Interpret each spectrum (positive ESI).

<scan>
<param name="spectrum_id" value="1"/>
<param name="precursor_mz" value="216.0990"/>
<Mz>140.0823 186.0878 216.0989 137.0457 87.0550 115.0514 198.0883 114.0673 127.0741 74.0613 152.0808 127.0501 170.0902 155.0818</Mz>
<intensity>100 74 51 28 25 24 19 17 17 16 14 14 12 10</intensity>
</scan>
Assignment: Tentative composition C8H14N3O4+. The call may need more than this one scan. It comes off at 19 s.
Peak assignments: 74.0613 C3H8NO+; 87.0550 C3H7N2O+; 114.0673 C4H8N3O+; 115.0514 C4H7N2O2+; 127.0501 C5H7N2O2+ (C3H7NO2 lost); 140.0823 C6H10N3O+ (C2H4O3 lost); 155.0818 C7H11N2O2+ (CH3NO2 lost); 186.0878 C7H12N3O3+ (CH2O lost); 198.0883 C8H12N3O3+ (H2O lost); 216.0989 C8H14N3O4+ (precursor)

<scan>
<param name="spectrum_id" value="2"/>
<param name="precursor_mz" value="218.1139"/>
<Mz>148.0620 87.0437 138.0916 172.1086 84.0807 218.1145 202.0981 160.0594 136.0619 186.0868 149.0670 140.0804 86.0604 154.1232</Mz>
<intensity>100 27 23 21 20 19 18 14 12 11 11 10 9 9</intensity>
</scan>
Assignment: Neutral losses: CH4O to 186.0868, CH2O2 to 172.1086. Formula candidates: C8H16N3O4+ (score 0.67, explains 66%). Top candidate: [M+H]+ of C8H15N3O4. If C8H16N3O4+: assigned ions: 186.0868 C7H12N3O3+, 172.1086 C7H14N3O2+, 148.0620 C5H10NO4+, 136.0619 C4H10NO4+, 87.0437 C4H7O2+, 86.0604 C4H8NO+, 84.0807 C5H10N+. It comes off at 24 s.

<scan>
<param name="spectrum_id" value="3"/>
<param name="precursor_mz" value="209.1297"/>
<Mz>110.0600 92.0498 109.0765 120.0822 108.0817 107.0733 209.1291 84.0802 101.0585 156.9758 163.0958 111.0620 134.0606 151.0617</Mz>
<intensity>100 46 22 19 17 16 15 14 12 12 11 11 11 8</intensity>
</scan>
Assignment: Tentative composition C11H17N2O2+. It comes off at 14 s.
Peak assignments: 84.0802 C5H10N+; 92.0498 C6H6N+; 108.0817 C7H10N+; 109.0765 C6H9N2+; 110.0600 C6H8NO+ (C5H9NO lost); 120.0822 C8H10N+ (C3H7NO2 lost); 134.0606 C8H8NO+ (C3H9NO lost); 209.1291 C11H17N2O2+ (precursor)

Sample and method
Organism: Homo sapiens
Acquired on: maXis
Preparation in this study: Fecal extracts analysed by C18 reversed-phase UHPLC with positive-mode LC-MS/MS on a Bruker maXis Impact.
Material: feces
Time: post supplementation
Method: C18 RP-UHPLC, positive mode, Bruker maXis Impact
Treatment: ketone supplementation with ketogenic diet
Data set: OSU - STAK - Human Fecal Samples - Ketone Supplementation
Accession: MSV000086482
